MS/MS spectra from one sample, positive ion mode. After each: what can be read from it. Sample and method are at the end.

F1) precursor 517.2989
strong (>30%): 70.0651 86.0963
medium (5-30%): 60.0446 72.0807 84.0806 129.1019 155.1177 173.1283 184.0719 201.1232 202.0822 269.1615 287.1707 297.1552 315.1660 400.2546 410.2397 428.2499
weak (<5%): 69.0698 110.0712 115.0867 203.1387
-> Tentative composition C22H41N6O8+. Estimated probability 0.66. It comes off at 236 s.
Peak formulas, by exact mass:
- 428.2499 = C19H34N5O6+ (C3H7NO2 lost)
- 410.2397 = C19H32N5O5+ (C3H9NO3 lost)
- 400.2546 = C18H34N5O5+ (C4H7NO3 lost)
- 315.1660 = C13H23N4O5+
- 287.1707 = C12H23N4O4+
- 269.1615 = C12H21N4O3+
- 203.1387 = C9H19N2O3+
- 202.0822 = C7H12N3O4+
- 201.1232 = C9H17N2O3+
- 184.0719 = C7H10N3O3+
- 173.1283 = C8H17N2O2+
- 155.1177 = C8H15N2O+
- 129.1019 = C6H13N2O+
- 115.0867 = C5H11N2O+
- 110.0712 = C5H8N3+
- 86.0963 = C5H12N+
- 84.0806 = C5H10N+
- 72.0807 = C4H10N+
- 70.0651 = C4H8N+
- 69.0698 = C5H9+
- 60.0446 = C2H6NO+

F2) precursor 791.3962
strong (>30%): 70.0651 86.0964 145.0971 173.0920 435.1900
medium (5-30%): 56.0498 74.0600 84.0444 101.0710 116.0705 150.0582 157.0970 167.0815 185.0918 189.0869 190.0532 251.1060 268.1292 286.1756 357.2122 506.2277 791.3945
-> Ion C33H59N8O12S+, likely [M+H]+ of C33H58N8O12S; structure open. Likely class: Polypeptides. Estimated probability 0.89. It comes off at 236 s.
Peak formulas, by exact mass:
- 791.3945 = C33H59N8O12S+ precursor
- 286.1756 = C13H24N3O4+
- 268.1292 = C12H18N3O4+
- 190.0532 = C7H12NO3S+
- 189.0869 = C7H13N2O4+
- 173.0920 = C7H13N2O3+
- 157.0970 = C7H13N2O2+
- 150.0582 = C5H12NO2S+
- 145.0971 = C6H13N2O2+
- 116.0705 = C5H10NO2+
- 101.0710 = C4H9N2O+
- 86.0964 = C5H12N+
- 84.0444 = C4H6NO+
- 74.0600 = C3H8NO+
- 70.0651 = C4H8N+
- 56.0498 = C3H6N+

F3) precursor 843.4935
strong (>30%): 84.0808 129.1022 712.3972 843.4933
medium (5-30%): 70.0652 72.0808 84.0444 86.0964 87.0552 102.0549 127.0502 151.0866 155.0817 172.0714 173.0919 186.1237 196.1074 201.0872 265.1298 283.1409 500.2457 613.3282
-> Tentative composition C40H68N8NaO10+. Another ion of the same compound would help confirm this. Estimated probability 0.61. It comes off at 237 s.
Peak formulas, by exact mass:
- 843.4933 = C40H68N8NaO10+ precursor
- 712.3972 = C34H55N7NaO8+ (C6H13NO2 lost)
- 265.1298 = C12H17N4O3+
- 201.0872 = C8H13N2O4+
- 196.1074 = C9H14N3O2+
- 186.1237 = C8H16N3O2+
- 173.0919 = C7H13N2O3+
- 172.0714 = C6H10N3O3+
- 155.0817 = C7H11N2O2+
- 151.0866 = C8H11N2O+
- 129.1022 = C6H13N2O+
- 127.0502 = C5H7N2O2+
- 102.0549 = C4H8NO2+
- 87.0552 = C3H7N2O+
- 86.0964 = C5H12N+
- 84.0808 = C5H10N+
- 84.0444 = C4H6NO+
- 72.0808 = C4H10N+
- 70.0652 = C4H8N+

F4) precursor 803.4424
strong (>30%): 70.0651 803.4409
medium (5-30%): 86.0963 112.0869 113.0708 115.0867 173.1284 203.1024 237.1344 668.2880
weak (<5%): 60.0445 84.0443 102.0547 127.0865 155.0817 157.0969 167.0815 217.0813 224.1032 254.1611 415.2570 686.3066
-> Tentative composition C37H59N10O10+. Likely class: Polypeptides. Estimated probability 0.62. It comes off at 240 s.
Peak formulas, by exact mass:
- 803.4409 = C37H59N10O10+ precursor
- 237.1344 = C11H17N4O2+
- 203.1024 = C8H15N2O4+
- 173.1284 = C8H17N2O2+
- 167.0815 = C8H11N2O2+
- 127.0865 = C6H11N2O+
- 115.0867 = C5H11N2O+
- 113.0708 = C5H9N2O+
- 112.0869 = C5H10N3+
- 102.0547 = C4H8NO2+
- 86.0963 = C5H12N+
- 84.0443 = C4H6NO+
- 70.0651 = C4H8N+

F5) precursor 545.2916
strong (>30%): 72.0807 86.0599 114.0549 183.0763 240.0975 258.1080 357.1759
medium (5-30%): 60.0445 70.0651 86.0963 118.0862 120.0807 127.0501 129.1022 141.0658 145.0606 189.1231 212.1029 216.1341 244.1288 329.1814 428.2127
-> Ion C23H41N6O9+, likely [M+H]+ of C23H40N6O9; structure open. Likely class: Polypeptides. Estimated probability 0.89. It comes off at 240 s.
Peak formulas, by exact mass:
- 428.2127 = C18H30N5O7+ (C5H11NO2 lost)
- 357.1759 = C15H25N4O6+ (C8H16N2O3 lost)
- 258.1080 = C10H16N3O5+
- 244.1288 = C10H18N3O4+
- 240.0975 = C10H14N3O4+
- 216.1341 = C9H18N3O3+
- 212.1029 = C9H14N3O3+
- 189.1231 = C8H17N2O3+
- 183.0763 = C8H11N2O3+
- 145.0606 = C5H9N2O3+
- 141.0658 = C6H9N2O2+
- 129.1022 = C6H13N2O+
- 127.0501 = C5H7N2O2+
- 120.0807 = C8H10N+
- 118.0862 = C5H12NO2+
- 114.0549 = C5H8NO2+
- 86.0963 = C5H12N+
- 86.0599 = C4H8NO+
- 72.0807 = C4H10N+
- 70.0651 = C4H8N+
- 60.0445 = C2H6NO+
Possible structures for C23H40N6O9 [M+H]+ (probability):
- CC(=O)NC(C)C(=O)NC(CO)C(=O)NCC(=O)NC(C(=O)NC(C)C(=O)NC(C(=O)O)C(C)C)C(C)C (in silico), p=18%
- none of these, p=82%

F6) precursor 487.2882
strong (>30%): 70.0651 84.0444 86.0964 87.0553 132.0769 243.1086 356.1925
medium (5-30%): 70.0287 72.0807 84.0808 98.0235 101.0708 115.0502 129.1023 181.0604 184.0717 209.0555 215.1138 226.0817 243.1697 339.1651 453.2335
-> Tentative composition C21H39N6O7+. Another ion of the same compound would help confirm this. Estimated probability 0.77. It comes off at 242 s.
Peak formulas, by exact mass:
- 356.1925 = C15H26N5O5+ (C6H13NO2 lost)
- 339.1651 = C15H23N4O5+ (C6H16N2O2 lost)
- 243.1697 = C12H23N2O3+
- 243.1086 = C9H15N4O4+
- 226.0817 = C9H12N3O4+
- 215.1138 = C8H15N4O3+
- 209.0555 = C9H9N2O4+
- 184.0717 = C7H10N3O3+
- 181.0604 = C8H9N2O3+
- 132.0769 = C4H10N3O2+
- 129.1023 = C6H13N2O+
- 115.0502 = C4H7N2O2+
- 101.0708 = C4H9N2O+
- 98.0235 = C4H4NO2+
- 87.0553 = C3H7N2O+
- 86.0964 = C5H12N+
- 84.0808 = C5H10N+
- 84.0444 = C4H6NO+
- 72.0807 = C4H10N+
- 70.0651 = C4H8N+
- 70.0287 = C3H4NO+

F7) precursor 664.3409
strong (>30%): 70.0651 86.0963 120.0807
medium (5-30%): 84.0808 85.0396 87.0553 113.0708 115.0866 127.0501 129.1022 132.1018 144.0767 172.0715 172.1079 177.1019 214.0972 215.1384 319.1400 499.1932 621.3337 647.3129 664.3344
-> Mass differences fit HNCO to 621.3337. Tentative formulas, best first: C38H43FN7O3+ (100% of fragment height); C28H50N5O13+ (96% of fragment height). The first would be C38H42FN7O3 as [M+H]+. Assuming C38H43FN7O3+: fragment formulas: 647.3129 C38H40FN6O3+, 621.3337 C37H42FN6O2+, 215.1384 C10H19N2O3+, 214.0972 C12H12N3O+, 177.1019 C10H13N2O+, 172.1079 C7H14N3O2+, 172.0715 C6H10N3O3+, 144.0767 C5H10N3O2+, 132.1018 C6H14NO2+, 129.1022 C6H13N2O+, 127.0501 C5H7N2O2+, 120.0807 C8H10N+, 115.0866 C5H11N2O+, 113.0708 C5H9N2O+, 87.0553 C3H7N2O+, 86.0963 C5H12N+, 85.0396 C3H5N2O+, 84.0808 C5H10N+, 70.0651 C4H8N+. It comes off at 244 s.

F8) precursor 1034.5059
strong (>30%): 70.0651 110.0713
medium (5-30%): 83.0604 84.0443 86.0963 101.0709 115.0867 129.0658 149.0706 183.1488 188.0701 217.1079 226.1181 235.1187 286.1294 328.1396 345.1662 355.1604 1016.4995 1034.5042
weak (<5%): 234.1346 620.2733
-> Tentative composition C48H68N13O13+. Estimated probability 0.55. It comes off at 244 s.
Peak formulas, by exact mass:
- 1034.5042 = C48H68N13O13+ precursor
- 235.1187 = C11H15N4O2+
- 234.1346 = C11H16N5O+
- 226.1181 = C10H16N3O3+
- 217.1079 = C11H13N4O+
- 188.0701 = C11H10NO2+
- 183.1488 = C10H19N2O+
- 149.0706 = C8H9N2O+
- 129.0658 = C5H9N2O2+
- 115.0867 = C5H11N2O+
- 110.0713 = C5H8N3+
- 101.0709 = C4H9N2O+
- 86.0963 = C5H12N+
- 84.0443 = C4H6NO+
- 83.0604 = C4H7N2+
- 70.0651 = C4H8N+

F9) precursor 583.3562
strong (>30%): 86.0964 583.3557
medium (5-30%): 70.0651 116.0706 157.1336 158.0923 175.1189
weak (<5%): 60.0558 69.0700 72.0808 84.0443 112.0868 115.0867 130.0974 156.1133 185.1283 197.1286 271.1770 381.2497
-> By mass alone: 158.0923 C6H12N3O2+, 157.1336 C8H17N2O+, 156.1133 C7H14N3O+, 116.0706 C5H10NO2+, 86.0964 C5H12N+, 84.0443 C4H6NO+, 70.0651 C4H8N+, 69.0700 C5H9+. It comes off at 245 s.

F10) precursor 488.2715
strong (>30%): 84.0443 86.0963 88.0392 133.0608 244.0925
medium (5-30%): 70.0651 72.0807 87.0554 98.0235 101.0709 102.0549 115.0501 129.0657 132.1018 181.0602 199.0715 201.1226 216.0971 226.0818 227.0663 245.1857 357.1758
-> Tentatively Asp-Leu-Leu-Gln, CC(C)CC(NC(=O)C(N)CC(=O)O)C(=O)NC(CC(C)C)C(=O)NC(CCC(N)=O)C(=O)O or a related isomer (C21H37N5O8, [M+H]+). Estimated probability 0.51. It comes off at 246 s.
Peak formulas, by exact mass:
- 357.1758 = C15H25N4O6+ (C6H13NO2 lost)
- 245.1857 = C12H25N2O3+
- 244.0925 = C9H14N3O5+
- 227.0663 = C9H11N2O5+
- 226.0818 = C9H12N3O4+
- 216.0971 = C8H14N3O4+
- 201.1226 = C9H17N2O3+
- 199.0715 = C8H11N2O4+
- 181.0602 = C8H9N2O3+
- 133.0608 = C4H9N2O3+
- 132.1018 = C6H14NO2+
- 129.0657 = C5H9N2O2+
- 115.0501 = C4H7N2O2+
- 102.0549 = C4H8NO2+
- 101.0709 = C4H9N2O+
- 98.0235 = C4H4NO2+
- 88.0392 = C3H6NO2+
- 87.0554 = C3H7N2O+
- 86.0963 = C5H12N+
- 84.0443 = C4H6NO+
- 72.0807 = C4H10N+
- 70.0651 = C4H8N+

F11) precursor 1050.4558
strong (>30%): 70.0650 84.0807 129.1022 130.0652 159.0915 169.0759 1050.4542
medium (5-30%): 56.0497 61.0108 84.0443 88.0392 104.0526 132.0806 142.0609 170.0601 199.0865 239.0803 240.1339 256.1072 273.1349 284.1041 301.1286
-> By mass alone: 159.0915 C10H11N2+, 142.0609 C5H8N3O2+, 132.0806 C9H10N+, 130.0652 C9H8N+, 129.1022 C6H13N2O+, 88.0392 C3H6NO2+, 84.0807 C5H10N+, 84.0443 C4H6NO+, 70.0650 C4H8N+, 56.0497 C3H6N+. It comes off at 246 s.

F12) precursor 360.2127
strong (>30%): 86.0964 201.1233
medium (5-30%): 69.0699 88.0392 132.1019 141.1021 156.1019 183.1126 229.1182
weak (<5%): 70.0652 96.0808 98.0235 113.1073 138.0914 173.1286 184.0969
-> Tentatively Asp-Leu-Ile, CCC(C)C(NC(=O)C(CC(C)C)NC(=O)C(N)CC(=O)O)C(=O)O or a related isomer (C16H29N3O6, [M+H]+). Likely class: Polypeptides. Estimated probability 0.51. It comes off at 246 s.
Peak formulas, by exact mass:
- 229.1182 = C10H17N2O4+ (C6H13NO2 lost)
- 201.1233 = C9H17N2O3+ (C7H13NO3 lost)
- 183.1126 = C9H15N2O2+ (C7H15NO4 lost)
- 156.1019 = C8H14NO2+
- 141.1021 = C7H13N2O+
- 132.1019 = C6H14NO2+
- 96.0808 = C6H10N+
- 88.0392 = C3H6NO2+
- 86.0964 = C5H12N+
- 69.0699 = C5H9+
Possible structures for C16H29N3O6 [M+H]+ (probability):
- Asp-Ile-Ile, CCC(C)C(NC(=O)C(NC(=O)C(N)CC(=O)O)C(C)CC)C(=O)O, p=11%
- Asp-Leu-Ile, CCC(C)C(NC(=O)C(CC(C)C)NC(=O)C(N)CC(=O)O)C(=O)O, p=8%
- Asp-Leu-Leu, CC(C)CC(NC(=O)C(CC(C)C)NC(=O)C(N)CC(=O)O)C(=O)O, p=7%
- Asp-Ile-Leu, CCC(C)C(NC(=O)C(N)CC(=O)O)C(=O)NC(CC(C)C)C(=O)O, p=7%
- none of these, p=67%

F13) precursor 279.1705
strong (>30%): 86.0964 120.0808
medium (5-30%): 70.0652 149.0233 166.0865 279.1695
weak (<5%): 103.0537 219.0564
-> Tentatively H-Leu-Phe-OH, CC(C)CC(N)C(=O)NC(Cc1ccccc1)C(=O)O or a related isomer (C15H22N2O3, [M+H]+). Likely class: Carboxylic acids and derivatives. Estimated probability 0.52. It comes off at 247 s.
Peak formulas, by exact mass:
- 279.1695 = C15H23N2O3+ precursor
- 166.0865 = C9H12NO2+ (C6H11NO lost)
- 149.0233 = C8H5O3+ (C7H18N2 lost)
- 120.0808 = C8H10N+ (C7H13NO3 lost)
- 86.0964 = C5H12N+ (C10H11NO3 lost)
- 70.0652 = C4H8N+
Possible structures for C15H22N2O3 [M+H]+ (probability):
- H-Leu-Phe-OH, CC(C)CC(N)C(=O)NC(Cc1ccccc1)C(=O)O, p=52%
- H-Ile-Phe, CCC(C)C(N)C(=O)NC(Cc1ccccc1)C(=O)O, p=6%
- none of these, p=42%

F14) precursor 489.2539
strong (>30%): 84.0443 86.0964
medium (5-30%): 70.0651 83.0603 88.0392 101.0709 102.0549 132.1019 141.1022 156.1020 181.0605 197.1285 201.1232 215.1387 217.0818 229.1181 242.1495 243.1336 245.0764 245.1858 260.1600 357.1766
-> Ion C21H37N4O9+, likely [M+H]+ of C21H36N4O9; structure open. A better scan would help confirm this. Estimated probability 0.80. It comes off at 249 s.
Peak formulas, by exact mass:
- 357.1766 = C15H25N4O6+ (C6H12O3 lost)
- 260.1600 = C11H22N3O4+
- 245.1858 = C12H25N2O3+
- 245.0764 = C9H13N2O6+
- 243.1336 = C11H19N2O4+
- 242.1495 = C11H20N3O3+
- 229.1181 = C10H17N2O4+
- 217.0818 = C8H13N2O5+
- 215.1387 = C10H19N2O3+
- 201.1232 = C9H17N2O3+
- 197.1285 = C10H17N2O2+
- 181.0605 = C8H9N2O3+
- 156.1020 = C8H14NO2+
- 141.1022 = C7H13N2O+
- 132.1019 = C6H14NO2+
- 102.0549 = C4H8NO2+
- 101.0709 = C4H9N2O+
- 88.0392 = C3H6NO2+
- 86.0964 = C5H12N+
- 84.0443 = C4H6NO+
- 83.0603 = C4H7N2+
- 70.0651 = C4H8N+

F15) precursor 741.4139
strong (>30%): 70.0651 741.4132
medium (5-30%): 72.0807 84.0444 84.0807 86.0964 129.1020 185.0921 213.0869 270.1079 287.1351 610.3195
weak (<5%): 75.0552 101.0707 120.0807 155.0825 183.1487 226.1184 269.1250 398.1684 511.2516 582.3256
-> By mass alone: 129.1020 C6H13N2O+, 86.0964 C5H12N+, 84.0807 C5H10N+, 84.0444 C4H6NO+, 72.0807 C4H10N+, 70.0651 C4H8N+. It comes off at 250 s.

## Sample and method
Organism: Homo sapiens
MS platform: Q Exactive
This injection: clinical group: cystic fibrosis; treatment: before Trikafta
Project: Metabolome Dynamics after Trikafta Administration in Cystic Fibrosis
